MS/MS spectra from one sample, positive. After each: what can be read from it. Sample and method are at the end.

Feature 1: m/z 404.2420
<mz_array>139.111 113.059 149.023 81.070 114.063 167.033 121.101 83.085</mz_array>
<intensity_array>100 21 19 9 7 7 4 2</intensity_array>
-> Ion C23H34NO5+, likely [M+NH4]+ of C23H30O5; structure open. Likely class: Benzene and substituted derivatives. Elutes at 333 s.
Peak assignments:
- m/z 81.070 C6H9+
- m/z 113.059 C6H9O2+
- m/z 139.111 C9H15O+
- m/z 149.023 C8H5O3+
- m/z 167.033 C8H7O4+

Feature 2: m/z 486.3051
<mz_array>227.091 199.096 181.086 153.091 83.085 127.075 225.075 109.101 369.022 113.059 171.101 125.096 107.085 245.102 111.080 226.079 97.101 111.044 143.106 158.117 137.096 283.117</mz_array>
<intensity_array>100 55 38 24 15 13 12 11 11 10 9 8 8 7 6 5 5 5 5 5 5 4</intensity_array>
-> Fragments with one fitting formula: 171.101 C9H15O3+, 158.117 C8H16NO2+, 153.091 C9H13O2+, 143.106 C8H15O2+, 127.075 C7H11O2+, 125.096 C8H13O+, 113.059 C6H9O2+, 111.080 C7H11O+, 111.044 C6H7O2+, 109.101 C8H13+, 107.085 C8H11+, 97.101 C7H13+, 83.085 C6H11+. Candidate ion formulas, none certain: C25H44NO8+, score 0.42. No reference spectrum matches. Elutes at 338 s.

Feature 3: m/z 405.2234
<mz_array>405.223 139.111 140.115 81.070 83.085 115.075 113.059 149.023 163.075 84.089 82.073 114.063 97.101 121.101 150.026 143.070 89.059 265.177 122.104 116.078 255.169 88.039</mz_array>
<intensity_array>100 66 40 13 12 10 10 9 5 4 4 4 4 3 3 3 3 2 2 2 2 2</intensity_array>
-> Ion C21H34NaO6+, likely [M+Na]+ of C21H34O6; structure open. This ion alone may not settle the call. Elutes at 342 s.
Peak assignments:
- m/z 81.070 C6H9+
- m/z 83.085 C6H11+
- m/z 97.101 C7H13+
- m/z 113.059 C6H9O2+
- m/z 115.075 C6H11O2+
- m/z 121.101 C9H13+
- m/z 139.111 C9H15O+
- m/z 149.023 C8H5O3+
- m/z 163.075 C10H11O2+
- m/z 405.223 C21H34NaO6+ precursor

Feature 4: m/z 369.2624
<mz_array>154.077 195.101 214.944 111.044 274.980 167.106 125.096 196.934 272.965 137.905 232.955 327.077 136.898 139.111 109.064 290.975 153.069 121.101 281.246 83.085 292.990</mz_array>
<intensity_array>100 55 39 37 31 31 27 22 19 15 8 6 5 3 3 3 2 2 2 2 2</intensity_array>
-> Tentative composition C21H37O5+. This ion alone may not settle the call. Elutes at 345 s.
Peak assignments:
- m/z 111.044 C6H7O2+
- m/z 125.096 C8H13O+
- m/z 154.077 C12H10+•
- m/z 167.106 C10H15O2+
- m/z 195.101 C11H15O3+

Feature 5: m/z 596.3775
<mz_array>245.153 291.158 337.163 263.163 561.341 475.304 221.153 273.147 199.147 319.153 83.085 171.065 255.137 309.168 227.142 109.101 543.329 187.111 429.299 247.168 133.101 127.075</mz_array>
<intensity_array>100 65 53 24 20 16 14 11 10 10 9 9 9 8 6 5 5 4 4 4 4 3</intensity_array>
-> Tentative composition C32H54NO9+. Elutes at 347 s.
Peak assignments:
- m/z 83.085 C6H11+
- m/z 109.101 C8H13+
- m/z 171.065 C8H11O4+
- m/z 187.111 C13H15O+
- m/z 199.147 C15H19+
- m/z 221.153 C14H21O2+
- m/z 227.142 C16H19O+
- m/z 245.153 C16H21O2+
- m/z 255.137 C17H19O2+
- m/z 263.163 C16H23O3+
- m/z 273.147 C17H21O3+
- m/z 291.158 C17H23O4+
- m/z 309.168 C17H25O5+
- m/z 319.153 C18H23O5+
- m/z 337.163 C18H25O6+
- m/z 475.304 C28H43O6+
- m/z 543.329 C32H47O7+ loss of 2 H2O + NH3
- m/z 561.341 C32H49O8+ loss of H2O + NH3
Structure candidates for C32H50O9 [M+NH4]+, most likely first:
- CCCC(CC(=O)O)C1=C2OC(C(C)(C)O)CC23CC(CC(O)C(C)(C)O)C(C)(C)C(C(=O)C(C)CC)(C1=O)C3=O, p=14%
- none of these, p=86%

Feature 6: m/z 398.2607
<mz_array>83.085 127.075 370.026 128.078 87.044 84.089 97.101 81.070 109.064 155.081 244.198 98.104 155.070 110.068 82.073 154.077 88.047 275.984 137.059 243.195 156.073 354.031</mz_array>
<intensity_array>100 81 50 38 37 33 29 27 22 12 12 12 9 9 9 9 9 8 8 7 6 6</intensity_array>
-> Ion C22H37O6+, likely [M+H]+ of C22H36O6; structure open. What was isolated is the M+1 isotope of that ion. Elutes at 351 s.

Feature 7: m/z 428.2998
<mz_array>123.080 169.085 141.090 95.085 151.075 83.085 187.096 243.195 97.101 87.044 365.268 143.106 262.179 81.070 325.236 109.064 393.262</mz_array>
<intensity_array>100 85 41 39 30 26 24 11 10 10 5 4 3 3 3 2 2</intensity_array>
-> Tentative composition C23H42NO6+. Elutes at 362 s.
Peak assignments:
- m/z 83.085 C6H11+
- m/z 87.044 C4H7O2+
- m/z 95.085 C7H11+
- m/z 97.101 C7H13+
- m/z 123.080 C8H11O+
- m/z 141.090 C8H13O2+
- m/z 143.106 C8H15O2+
- m/z 151.075 C9H11O2+
- m/z 169.085 C9H13O3+
- m/z 187.096 C9H15O4+
- m/z 243.195 C14H27O3+
- m/z 365.268 C22H37O4+ loss of CH5NO2

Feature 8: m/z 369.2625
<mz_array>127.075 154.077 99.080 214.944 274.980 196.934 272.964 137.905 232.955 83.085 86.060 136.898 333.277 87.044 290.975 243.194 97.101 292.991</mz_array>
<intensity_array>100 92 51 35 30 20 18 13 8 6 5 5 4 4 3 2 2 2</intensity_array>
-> Tentative composition C21H37O5+. Elutes at 366 s.
Peak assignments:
- m/z 83.085 C6H11+
- m/z 99.080 C6H11O+
- m/z 127.075 C7H11O2+
- m/z 154.077 C12H10+•
Structure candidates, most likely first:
- CC(C)CCC(O)C1(O)C(O)=C(C(=O)CC(C)C)C(=O)C1CCC(C)C as [M+H]+, p=15%
- CCCCCC(=O)OCC1(CO)CC(=CCC(C(C)C)C(C)C)C(=O)O1 as [M+H]+, p=4%
- Tricaproin (C6:0), CCCCCC(=O)OCC(COC(=O)CCCCC)OC(=O)CCCCC as [M+H-H2O]+, p=4%
- none of these, p=77%

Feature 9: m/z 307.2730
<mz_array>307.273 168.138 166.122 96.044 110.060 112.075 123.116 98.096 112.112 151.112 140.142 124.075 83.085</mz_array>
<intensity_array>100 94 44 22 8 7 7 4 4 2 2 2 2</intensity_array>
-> Candidate ion formulas, none certain: C19H35N2O+, score 0.68. If right, neutral C19H34N2O, [M+H]+. If C19H35N2O+: fragment formulas: 168.138 C10H18NO+, 166.122 C10H16NO+, 123.116 C9H15+, 112.112 C7H14N+, 112.075 C6H10NO+, 110.060 C6H8NO+, 98.096 C6H12N+, 96.044 C5H6NO+. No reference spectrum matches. Elutes at 383 s.

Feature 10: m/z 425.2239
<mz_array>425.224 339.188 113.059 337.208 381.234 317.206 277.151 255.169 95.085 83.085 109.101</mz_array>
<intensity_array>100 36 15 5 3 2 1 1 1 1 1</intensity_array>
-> Ion C19H34N2NaO7+, likely [M+Na]+ of C19H34N2O7; structure open. Likely class: Carboxylic acids and derivatives. Elutes at 395 s.
Peak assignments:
- m/z 113.059 C6H9O2+
- m/z 317.206 C15H29N2O5+
- m/z 337.208 C16H30N2NaO4+ loss of C3H4O3
- m/z 339.188 C15H28N2NaO5+ loss of C4H6O2
- m/z 381.234 C18H34N2NaO5+ loss of CO2
- m/z 425.224 C19H34N2NaO7+ precursor
Structure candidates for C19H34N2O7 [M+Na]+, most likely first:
- C=C(C)C(=O)OCCOC(=O)NCC(C)(C)CC(C)CCNC(=O)OCCO, p=11%
- C=C(C)C(=O)OCCOC(=O)NCCC(C)CC(C)(C)CNC(=O)OCCO, p=9%
- C=C(C)C(=O)OCCOC(=O)NCC(C)CC(C)(C)CCNC(=O)OCCO (in silico), p=7%
- C=C(C)C(=O)OCCOC(=O)NCCC(C)(C)CC(C)CNC(=O)OCCO (in silico), p=6%
- none of these, p=67%

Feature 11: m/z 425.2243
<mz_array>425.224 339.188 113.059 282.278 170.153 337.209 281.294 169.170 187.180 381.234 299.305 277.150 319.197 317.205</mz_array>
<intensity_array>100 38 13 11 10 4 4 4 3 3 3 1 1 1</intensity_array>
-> Ion C19H34N2NaO7+, likely [M+Na]+ of C19H34N2O7; structure open. Likely class: Carboxylic acids and derivatives. Elutes at 424 s.
Peak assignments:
- m/z 113.059 C6H9O2+
- m/z 169.170 C10H21N2+
- m/z 170.153 C10H20NO+
- m/z 187.180 C10H23N2O+
- m/z 337.209 C16H30N2NaO4+ loss of C3H4O3
- m/z 339.188 C15H28N2NaO5+ loss of C4H6O2
- m/z 425.224 C19H34N2NaO7+ precursor
Structure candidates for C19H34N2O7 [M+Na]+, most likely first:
- C=C(C)C(=O)OCCOC(=O)NCC(C)(C)CC(C)CCNC(=O)OCCO, p=11%
- C=C(C)C(=O)OCCOC(=O)NCCC(C)CC(C)(C)CNC(=O)OCCO, p=9%
- C=C(C)C(=O)OCCOC(=O)NCC(C)CC(C)(C)CCNC(=O)OCCO (in silico), p=7%
- C=C(C)C(=O)OCCOC(=O)NCCC(C)(C)CC(C)CNC(=O)OCCO (in silico), p=6%
- none of these, p=67%

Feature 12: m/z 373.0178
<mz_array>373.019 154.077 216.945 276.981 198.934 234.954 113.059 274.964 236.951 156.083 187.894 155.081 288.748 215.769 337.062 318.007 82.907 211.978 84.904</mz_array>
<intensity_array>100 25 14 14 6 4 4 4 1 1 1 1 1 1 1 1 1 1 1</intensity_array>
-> Reads as inorganic or metal-containing ion. Elutes at 503 s.

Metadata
Species: Homo sapiens
MS platform: Q Exactive
Method: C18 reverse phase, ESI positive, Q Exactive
Material: tooth powder
Clinical group: no disease reported
Extract: methanol-water (1:1)
Study: phase2 1000 teeth
